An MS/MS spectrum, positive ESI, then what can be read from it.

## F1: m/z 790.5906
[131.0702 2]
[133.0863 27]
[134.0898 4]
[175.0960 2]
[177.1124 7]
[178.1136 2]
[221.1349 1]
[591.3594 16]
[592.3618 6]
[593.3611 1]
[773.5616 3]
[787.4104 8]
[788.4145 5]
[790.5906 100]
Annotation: Tentative composition C39H84NO14+. This spectrum alone may not be enough to confirm it. tR 6.8 min.
Peaks: 790.5906 precursor; 773.5616 C39H81O14+ loss of NH3; 591.3594 C26H55O14+; 177.1124 C8H17O4+; 175.0960 C8H15O4+; 133.0863 C6H13O3+; 131.0702 C6H11O3+
Chance of each structure for C39H80O14 [M+NH4]+: CCCCCCCCCCCCCOCCOCCOCCOCCOCCOCCOCCOCCOCCOCCOCCOCCOCCO 19%; none of these 81%

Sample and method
Organism: Cyanobacteria
Acquired on: maXis
Data set: Cyanobacteria Plate 32 33 34
